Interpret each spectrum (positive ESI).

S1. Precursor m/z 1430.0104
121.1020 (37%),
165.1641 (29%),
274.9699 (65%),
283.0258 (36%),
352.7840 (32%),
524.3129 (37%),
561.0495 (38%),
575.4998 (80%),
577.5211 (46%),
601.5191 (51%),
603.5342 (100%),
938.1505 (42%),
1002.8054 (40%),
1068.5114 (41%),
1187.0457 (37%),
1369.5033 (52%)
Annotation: The ion is C79H147O17P2+. This ion alone may not settle the call. Some main peaks are unassigned, so the spectrum may be mixed. Eluted at 3.3 min. Energy setting: 30.

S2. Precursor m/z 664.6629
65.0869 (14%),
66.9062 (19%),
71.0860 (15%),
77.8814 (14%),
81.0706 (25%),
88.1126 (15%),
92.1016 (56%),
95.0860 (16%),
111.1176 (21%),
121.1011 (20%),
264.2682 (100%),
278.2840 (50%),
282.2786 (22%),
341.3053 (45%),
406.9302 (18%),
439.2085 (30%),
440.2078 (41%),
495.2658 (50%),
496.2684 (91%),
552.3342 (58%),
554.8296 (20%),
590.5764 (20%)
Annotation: The ion is C43H86NO3+. This scan alone may not settle the call. Some main peaks are unassigned, so the spectrum may be mixed. The spectrum may be mixed. Eluted at 3.4 min. Energy setting: 30.

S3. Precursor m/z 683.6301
59.0613 (100%) [C2H7N2+],
72.0687 (5%),
92.1041 (17%),
178.2139 (5%),
178.8291 (5%),
318.7818 (5%)
Annotation: Best ion formula, uncertain: C41H83N2O5+. This ion alone may not settle the call. Estimated probability 0.73. Eluted at 3.3 min. Energy setting: 30.

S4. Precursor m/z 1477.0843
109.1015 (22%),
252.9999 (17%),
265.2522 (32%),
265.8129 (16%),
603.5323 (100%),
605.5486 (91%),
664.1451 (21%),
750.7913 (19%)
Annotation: Best ion formula, uncertain: C81H156NO17P2+. Some main peaks are unassigned, so the spectrum may be mixed. Eluted at 3.4 min. Energy setting: 30.

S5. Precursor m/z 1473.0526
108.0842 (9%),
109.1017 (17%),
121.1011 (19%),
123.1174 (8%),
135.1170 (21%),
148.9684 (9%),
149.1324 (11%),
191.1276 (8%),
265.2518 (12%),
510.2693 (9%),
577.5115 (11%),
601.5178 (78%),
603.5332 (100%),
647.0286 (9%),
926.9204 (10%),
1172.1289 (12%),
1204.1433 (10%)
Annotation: The ion is C81H152NO17P2+. Some main peaks are unassigned, so the spectrum may be mixed. Eluted at 3.3 min. Energy setting: 30.

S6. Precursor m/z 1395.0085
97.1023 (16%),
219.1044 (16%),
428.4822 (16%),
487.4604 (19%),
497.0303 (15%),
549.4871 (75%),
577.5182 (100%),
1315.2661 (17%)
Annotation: Best ion formula, uncertain: C75H146NO17P2+. Some main peaks are unassigned, so the spectrum may be mixed. Eluted at 3.3 min. Energy setting: 30.

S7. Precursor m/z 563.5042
54.0706 (22%),
55.0553 (36%) [C4H7+],
57.0708 (100%) [C4H9+],
59.0612 (83%),
69.0707 (88%) [C5H9+],
71.0863 (45%) [C5H11+],
81.0707 (45%) [C6H9+],
83.0863 (74%) [C6H11+],
85.1020 (49%) [C6H13+],
88.1129 (39%),
95.0862 (69%) [C7H11+],
109.1016 (64%) [C8H13+],
110.0455 (29%),
123.0183 (35%),
360.2751 (34%),
549.2676 (30%),
563.5033 (53%) [C36H67O4+ (precursor)]
Annotation: Ion C36H67O4+, likely [M+H-H2O]+ of C36H68O5; structure open. Likely class: Glycerolipids. This scan alone may not settle the call. Estimated probability 0.90. The spectrum may be mixed. Eluted at 3.3 min. Energy setting: 30.

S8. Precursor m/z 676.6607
88.1125 (8%) [C5H14N+],
92.1009 (28%),
144.0619 (8%),
162.2086 (8%),
262.2526 (20%),
264.2690 (100%) [C18H34N+],
431.8841 (10%)
Annotation: Ion C44H86NO3+, likely [M+H]+ of C44H85NO3; structure open. Estimated probability 0.83. Eluted at 3.3 min. Energy setting: 30.

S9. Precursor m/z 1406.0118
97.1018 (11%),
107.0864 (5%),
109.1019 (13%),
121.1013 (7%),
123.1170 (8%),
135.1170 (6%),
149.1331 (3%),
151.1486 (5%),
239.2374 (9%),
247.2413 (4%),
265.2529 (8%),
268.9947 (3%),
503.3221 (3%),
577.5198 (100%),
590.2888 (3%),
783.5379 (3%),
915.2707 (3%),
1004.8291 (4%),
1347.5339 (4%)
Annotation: The ion is C77H147O17P2+. Some main peaks are unassigned, so the spectrum may be mixed. Eluted at 3.3 min. Energy setting: 30.

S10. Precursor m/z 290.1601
51.9232 (17%),
70.8767 (15%),
84.9699 (14%),
101.0598 (17%) [C5H9O2+],
127.0757 (35%) [C7H11O2+],
129.0557 (15%) [C6H9O3+],
167.1072 (14%) [C10H15O2+],
169.0862 (100%) [C9H13O3+],
187.9766 (24%),
205.9880 (65%),
227.1271 (23%)
Annotation: Best ion formula, uncertain: C13H24NO6+. The call may need more than this one scan. Estimated probability 0.82. Eluted at 3.3 min. Energy setting: 30.

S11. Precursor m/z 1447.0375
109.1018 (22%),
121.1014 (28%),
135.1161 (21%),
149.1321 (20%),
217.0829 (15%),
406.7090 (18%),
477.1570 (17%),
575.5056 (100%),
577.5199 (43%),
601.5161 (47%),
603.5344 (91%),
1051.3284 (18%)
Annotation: The ion is C79H150NO17P2+. Some main peaks are unassigned, so the spectrum may be mixed. Eluted at 3.3 min. Energy setting: 30.

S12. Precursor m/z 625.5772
55.0553 (6%) [C4H7+],
57.0709 (89%) [C4H9+],
59.0613 (16%),
67.0550 (22%) [C5H7+],
69.0708 (15%) [C5H9+],
71.0865 (70%) [C5H11+],
81.0706 (38%) [C6H9+],
83.0862 (29%) [C6H11+],
85.1020 (57%) [C6H13+],
88.1126 (8%),
92.1038 (28%),
95.0862 (71%) [C7H11+],
97.1019 (36%) [C7H13+],
97.9666 (8%),
99.1176 (7%) [C7H15+],
109.1019 (42%) [C8H13+],
111.1174 (12%) [C8H15+],
123.1169 (13%) [C9H15+],
137.1332 (7%) [C10H17+],
248.2176 (8%),
267.2675 (14%),
341.3055 (100%),
427.9245 (7%),
442.1590 (7%),
460.3541 (7%),
607.5655 (94%)
Annotation: Best ion formula, uncertain: C39H77O5+. Eluted at 3.3 min. Energy setting: 30.

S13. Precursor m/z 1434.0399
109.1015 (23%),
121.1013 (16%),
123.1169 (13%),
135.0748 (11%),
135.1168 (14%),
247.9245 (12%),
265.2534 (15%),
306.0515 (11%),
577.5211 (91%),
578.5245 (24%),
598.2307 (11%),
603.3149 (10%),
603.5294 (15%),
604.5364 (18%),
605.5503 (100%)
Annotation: Best ion formula, uncertain: C79H149O17P2+. What was isolated is the M+2 isotope of that ion. Eluted at 3.3 min. Energy setting: 30.

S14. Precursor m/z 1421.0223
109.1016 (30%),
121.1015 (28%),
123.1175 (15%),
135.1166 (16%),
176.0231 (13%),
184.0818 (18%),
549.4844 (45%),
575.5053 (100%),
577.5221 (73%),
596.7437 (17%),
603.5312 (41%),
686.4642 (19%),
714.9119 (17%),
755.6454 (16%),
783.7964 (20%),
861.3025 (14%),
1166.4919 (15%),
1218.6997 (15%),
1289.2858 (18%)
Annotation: The ion is C77H148NO17P2+. Some main peaks are unassigned, so the spectrum may be mixed. Eluted at 3.3 min. Energy setting: 30.

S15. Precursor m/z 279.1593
57.0709 (17%) [C4H9+],
65.9988 (2%),
71.0864 (2%),
92.0993 (2%),
92.1045 (6%),
98.9760 (5%),
109.0656 (2%),
109.1015 (2%),
115.8521 (2%),
149.0235 (100%) [C8H5O3+],
167.0335 (2%),
248.1208 (2%),
250.0764 (2%)
Annotation: [M+H]+ of C16H22O4; best candidate, uncertain: MEHP, CCCCC(CC)COC(=O)c1ccccc1C(=O)O. Likely class: Benzene and substituted derivatives. Estimated probability 0.54. Eluted at 3.3 min. Energy setting: 30.
Possible structures for C16H22O4 [M+H]+ (probability): MEHP, CCCCC(CC)COC(=O)c1ccccc1C(=O)O 0.54 | Dibutyl phthalate, CCCCOC(=O)c1ccccc1C(=O)OCCCC 0.08 | Octyl hydrogen phthalate, CCCCCCCCOC(=O)c1ccccc1C(=O)O 0.06 | Diisobutyl phthalate, CC(C)COC(=O)c1ccccc1C(=O)OCC(C)C 0.04 | something else 0.28

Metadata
Source: Homo sapiens
Acquired on: Thermo Q Exactive Orbitrap
Extract: methanol
Material: melanoma cells
Method: positive ion mode, C18 reversed phase
Strain: A375
This injection: chromatography: Reversed phase; Phenomenex Kinetex C18 (30 x 2.1mm,1.7 um)
Title: Ranolazine induced metabolic rewiring improves melanoma responses to targeted therapy and immunotherapy - lipidomics
